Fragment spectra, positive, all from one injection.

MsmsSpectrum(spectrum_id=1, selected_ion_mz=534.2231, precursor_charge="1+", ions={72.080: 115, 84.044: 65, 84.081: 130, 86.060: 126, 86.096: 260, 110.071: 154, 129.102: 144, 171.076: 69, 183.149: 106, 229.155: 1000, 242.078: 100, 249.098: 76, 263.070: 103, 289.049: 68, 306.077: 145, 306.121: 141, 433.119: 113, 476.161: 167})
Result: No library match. No formula scored well. Small ions: 171.076 C7H11N2O3+, 110.071 C5H8N3+, 86.096 C5H12N+, 86.060 C4H8NO+, 84.081 C5H10N+, 84.044 C4H6NO+, 72.080 C4H10N+. Possible markers: 110.071 (histidine immonium), 86.096 (leucine or isoleucine immonium). tR 3.2 min.

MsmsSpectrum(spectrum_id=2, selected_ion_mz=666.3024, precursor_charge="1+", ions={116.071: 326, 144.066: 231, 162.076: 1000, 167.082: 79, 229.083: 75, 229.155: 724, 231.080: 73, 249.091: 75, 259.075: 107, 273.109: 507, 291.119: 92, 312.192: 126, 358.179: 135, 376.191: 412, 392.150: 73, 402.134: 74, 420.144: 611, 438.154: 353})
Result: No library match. No formula scored well. Small ions: 167.082 C8H11N2O2+, 162.076 C6H12NO4+, 144.066 C6H10NO3+, 116.071 C5H10NO2+. tR 3.2 min.

MsmsSpectrum(spectrum_id=3, selected_ion_mz=344.1820, precursor_charge="1+", ions={70.065: (413, "C4H8N+"), 72.081: (70, "C4H10N+"), 84.044: (53, "C4H6NO+"), 84.081: (107, "C5H10N+"), 86.060: (121, "C4H8NO+"), 86.096: (131, "C5H12N+"), 87.044: (125, "C4H7O2+"), 89.060: (181, "C4H9O2+"), 91.064: 48, 104.070: (62, "C4H10NO2+"), 110.071: (61, "C5H8N3+"), 129.102: (62, "C6H13N2O+"), 133.086: 88, 137.096: (59, "C9H13O+"), 141.055: (63, "C7H9O3+"), 146.093: (1000, "C5H12N3O2+ (loss of C10H14O4)"), 181.086: (50, "C10H13O3+ (loss of C5H13N3O3)"), 344.183: (176, "precursor")})
Result: Best ion formula, uncertain: C15H26N3O6+. This scan alone may not settle the call. Estimated probability 0.69. tR 3.2 min.

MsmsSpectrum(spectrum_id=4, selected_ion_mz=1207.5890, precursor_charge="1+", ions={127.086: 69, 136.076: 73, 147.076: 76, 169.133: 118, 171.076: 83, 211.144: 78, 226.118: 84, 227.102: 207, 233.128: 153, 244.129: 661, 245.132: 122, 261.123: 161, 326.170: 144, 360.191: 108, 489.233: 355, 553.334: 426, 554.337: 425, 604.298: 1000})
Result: Composition C58H83N10O18+; not identified further. tR 3.2 min.

MsmsSpectrum(spectrum_id=5, selected_ion_mz=607.3073, ions={84.081: (60, "C5H10N+"), 86.060: (80, "C4H8NO+"), 86.096: (105, "C5H12N+"), 110.071: (74, "C5H8N3+"), 127.087: (46, "C6H11N2O+"), 129.102: (57, "C6H13N2O+"), 136.076: (50, "C8H10NO+"), 169.134: (70, "C9H17N2O+"), 189.087: (50, "C7H13N2O4+"), 217.119: (54, "C9H17N2O4+"), 314.172: 54, 319.174: 207, 347.169: 261, 365.180: 405, 432.259: 555, 460.253: 85, 478.264: (417, "C21H37N5NaO6+ (loss of C5H7NO3)"), 607.306: (1000, "precursor")})
Result: [M+Na]+ of C26H44N6O9; a weak lead is CC(C)CC(NC(=O)C(CCC(N)=O)NC(=O)C1CCCN1C(=O)C(N)C(C)C)C(=O)NC(CCC(=O)O)C(=O)O or something close to it. Class: Polypeptides. Estimated probability 0.51. tR 3.2 min.
Structure candidates for C26H44N6O9 [M+Na]+, most likely first: 0.10 CC(C)CC(NC(=O)C(CCC(N)=O)NC(=O)C1CCCN1C(=O)C(N)C(C)C)C(=O)NC(CCC(=O)O)C(=O)O; 0.03 CCC(C)C(NC(=O)C(CCC(N)=O)NC(=O)C1CCCN1C(=O)C(N)C(C)C)C(=O)NC(CCC(=O)O)C(=O)O (in silico); 0.87 other

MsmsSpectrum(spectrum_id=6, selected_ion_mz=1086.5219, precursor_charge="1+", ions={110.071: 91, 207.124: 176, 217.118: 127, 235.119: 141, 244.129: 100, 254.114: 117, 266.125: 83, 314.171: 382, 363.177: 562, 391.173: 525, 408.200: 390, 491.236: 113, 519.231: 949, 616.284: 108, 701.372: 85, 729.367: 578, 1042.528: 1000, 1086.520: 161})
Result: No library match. No formula scored well. Mass differences fit CO2 to 1042.528. Small ions: 110.071 C5H8N3+. tR 3.2 min.

MsmsSpectrum(spectrum_id=7, selected_ion_mz=627.2763, precursor_charge="1+", ions={86.096: (576, "C5H12N+"), 130.050: (79, "C5H8NO3+"), 147.076: (50, "C5H11N2O3+"), 170.045: (70, "C7H8NO4+"), 173.129: (560, "C8H17N2O2+"), 199.072: (271, "C8H11N2O4+"), 201.124: (180, "C9H17N2O3+"), 216.098: (286, "C8H14N3O4+"), 227.067: (190, "C9H11N2O5+"), 244.093: (491, "C9H14N3O5+"), 244.128: (51, "C10H18N3O4+"), 312.156: 57, 314.075: (141, "C8H17N3O8P+"), 314.208: 59, 329.182: (1000, "C14H25N4O5+"), 383.230: 61, 427.160: 116, 529.297: (283, "C23H41N6O8+ (loss of H3PO4)")})
Result: C23H44N6O12P+; most likely C23H43N6O12P as [M+H]+. No structure assigned. Estimated probability 0.73. tR 3.2 min.

MsmsSpectrum(spectrum_id=8, selected_ion_mz=997.5112, precursor_charge="1+", ions={110.071: (130, "C5H8N3+"), 155.093: (90, "C6H11N4O+"), 191.081: (136, "C10H11N2O2+"), 217.118: (102, "C9H17N2O4+"), 266.125: (176, "C11H16N5O3+"), 314.171: 358, 318.156: (45, "C15H20N5O3+"), 346.151: 380, 363.178: 425, 446.215: 235, 474.209: 1000, 476.262: 49, 524.307: 59, 571.263: 192, 639.325: 60, 656.351: 260, 684.346: 891, 997.506: (862, "precursor")})
Result: C46H69N12O13+; most likely C46H68N12O13 as [M+H]+. No structure assigned. Estimated probability 0.72. tR 3.2 min.
Structure candidates for C46H68N12O13 [M+H]+, most likely first: 0.08 CC(C)CC(NC(=O)C1CCCN1C(=O)C(CCC(N)=O)NC(=O)C(Cc1cnc[nH]1)NC(=O)C1CCCN1C(=O)C1CCC(=O)N1)C(=O)N1CCCC1C(=O)N1CCCC1C(=O)NC(C(=O)O)C(C)O (in silico); 0.03 CCC(C)C(NC(=O)C1CCCN1C(=O)C(CCC(N)=O)NC(=O)C(Cc1cnc[nH]1)NC(=O)C1CCCN1C(=O)C1CCC(=O)N1)C(=O)N1CCCC1C(=O)N1CCCC1C(=O)NC(C(=O)O)C(C)O (in silico); 0.89 other

MsmsSpectrum(spectrum_id=9, selected_ion_mz=604.2991, precursor_charge="1+", ions={116.071: (349, "C5H10NO2+"), 136.076: (587, "C8H10NO+"), 169.134: (779, "C9H17N2O+"), 197.129: (551, "C10H17N2O2+"), 201.124: (99, "C9H17N2O3+"), 227.103: (887, "C10H15N2O4+"), 229.119: (149, "C10H17N2O4+"), 233.129: (877, "C13H17N2O2+"), 245.113: (55, "C10H17N2O5+"), 261.124: (786, "C14H17N2O3+"), 326.172: (768, "C15H24N3O5+"), 342.181: (227, "C19H24N3O3+"), 344.182: (53, "C15H26N3O6+"), 360.192: (453, "C19H26N3O4+"), 441.235: (224, "C20H33N4O7+ (loss of C9H9NO2)"), 461.240: (185, "C23H33N4O6+ (loss of C6H9NO3)"), 489.234: (1000, "C24H33N4O7+ (loss of C5H9NO2)"), 604.298: (622, "precursor")})
Result: [M+H]+ of C29H41N5O9; probably beta-casochemotide-1, CC(C)C(NC(=O)C1CCCN1C(=O)C(N)Cc1ccc(O)cc1)C(=O)NC(CCC(=O)O)C(=O)N1CCCC1C(=O)O or a near isomer. Class: Polypeptides. Estimated probability 0.79. tR 3.2 min.
Structure candidates for C29H41N5O9 [M+H]+, most likely first: 0.79 beta-casochemotide-1, CC(C)C(NC(=O)C1CCCN1C(=O)C(N)Cc1ccc(O)cc1)C(=O)NC(CCC(=O)O)C(=O)N1CCCC1C(=O)O; 0.21 other

MsmsSpectrum(spectrum_id=10, selected_ion_mz=435.2281, precursor_charge="1+", ions={70.065: (127, "C4H8N+"), 72.081: 36, 74.060: (83, "C3H8NO+"), 86.097: (131, "C5H12N+"), 124.112: (93, "C8H14N+"), 130.032: (67, "C5H8NOS+"), 141.103: (86, "C7H13N2O+"), 148.043: (44, "C5H10NO2S+"), 152.107: (63, "C9H14NO+"), 169.134: (543, "C9H17N2O+"), 187.108: (81, "C8H15N2O3+"), 197.129: (63, "C10H17N2O2+"), 233.132: 1000, 254.151: (41, "C12H20N3O3+ (loss of C6H15NO3S)"), 261.127: (253, "C11H21N2O3S+ (loss of C7H14N2O3)"), 280.167: (47, "C14H22N3O3+ (loss of C4H13NO3S)"), 298.177: (205, "C14H24N3O4+ (loss of C4H11NO2S)"), 318.149: (69, "C13H24N3O4S+ (loss of C5H11NO2)")})
Result: C18H35N4O6S+; most likely C18H34N4O6S as [M+H]+. No structure assigned. Estimated probability 0.73. tR 3.2 min.

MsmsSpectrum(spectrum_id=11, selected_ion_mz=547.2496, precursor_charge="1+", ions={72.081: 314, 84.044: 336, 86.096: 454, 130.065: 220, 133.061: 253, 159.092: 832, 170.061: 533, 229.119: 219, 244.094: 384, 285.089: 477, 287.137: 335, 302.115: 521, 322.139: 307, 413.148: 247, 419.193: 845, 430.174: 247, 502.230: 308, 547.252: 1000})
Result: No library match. No formula scored well. Small ions: 159.092 C10H11N2+, 130.065 C9H8N+, 86.096 C5H12N+, 84.044 C4H6NO+, 72.081 C4H10N+. Possible markers: 159.092 (tryptophan immonium), 130.065 (indole methylene), 86.096 (leucine or isoleucine immonium). tR 3.2 min.

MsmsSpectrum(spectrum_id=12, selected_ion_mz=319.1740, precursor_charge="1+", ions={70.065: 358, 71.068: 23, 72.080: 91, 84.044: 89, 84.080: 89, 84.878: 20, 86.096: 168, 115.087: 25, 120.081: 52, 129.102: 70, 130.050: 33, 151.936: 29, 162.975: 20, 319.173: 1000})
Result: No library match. No formula scored well. Small ions: 130.050 C5H8NO3+, 120.081 C8H10N+, 115.087 C5H11N2O+, 86.096 C5H12N+, 84.080 C5H10N+, 84.044 C4H6NO+, 72.080 C4H10N+, 70.065 C4H8N+. Possible markers: 86.096 (leucine or isoleucine immonium), 84.080 (lysine or pipecolate immonium), 84.044 (glutamate or glutamine fragment). tR 3.3 min.

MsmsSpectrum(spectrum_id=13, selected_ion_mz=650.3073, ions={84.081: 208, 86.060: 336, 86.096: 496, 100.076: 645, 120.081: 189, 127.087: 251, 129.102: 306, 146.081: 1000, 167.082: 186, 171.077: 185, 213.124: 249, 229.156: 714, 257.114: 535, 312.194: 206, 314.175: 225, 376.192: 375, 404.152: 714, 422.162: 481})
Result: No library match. No formula scored well. Small ions: 171.077 C7H11N2O3+, 167.082 C8H11N2O2+, 146.081 C6H12NO3+, 129.102 C6H13N2O+, 127.087 C6H11N2O+, 120.081 C8H10N+, 100.076 C5H10NO+, 86.096 C5H12N+, 86.060 C4H8NO+, 84.081 C5H10N+. Possible markers: 120.081 (phenylalanine immonium), 86.096 (leucine or isoleucine immonium), 84.081 (lysine or pipecolate immonium). tR 3.2 min.

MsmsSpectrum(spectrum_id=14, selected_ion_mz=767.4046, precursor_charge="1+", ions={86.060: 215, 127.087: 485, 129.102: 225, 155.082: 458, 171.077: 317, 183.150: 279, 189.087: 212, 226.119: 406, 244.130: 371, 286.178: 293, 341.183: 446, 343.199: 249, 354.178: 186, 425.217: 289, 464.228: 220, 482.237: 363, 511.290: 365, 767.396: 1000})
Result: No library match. No formula scored well. Small ions: 171.077 C7H11N2O3+, 155.082 C7H11N2O2+, 129.102 C6H13N2O+, 127.087 C6H11N2O+, 86.060 C4H8NO+. tR 3.2 min.

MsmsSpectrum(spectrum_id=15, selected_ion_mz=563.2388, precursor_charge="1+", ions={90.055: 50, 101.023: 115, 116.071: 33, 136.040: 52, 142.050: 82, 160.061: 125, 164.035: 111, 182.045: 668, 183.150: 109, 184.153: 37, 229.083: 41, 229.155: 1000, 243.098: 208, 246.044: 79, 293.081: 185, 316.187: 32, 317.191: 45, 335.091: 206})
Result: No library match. No formula scored well. Small ions: 160.061 C6H10NO4+, 142.050 C6H8NO3+, 101.023 C4H5O3+. tR 3.2 min.

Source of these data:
Source: Escherichia coli
MS platform: Orbitrap ID-X
Study design: Lasso peptide biosynthetic gene clusters were expressed in heterologous hosts (Burkholderia, Escherichia coli, Streptomyces coelicolor). Cultures were grown in different media and extracted with several methods, with empty-vector strains as controls.
This injection: method: Orbitrap ID-X LC-MS/MS; extract: XAD resin; medium: M20
Project: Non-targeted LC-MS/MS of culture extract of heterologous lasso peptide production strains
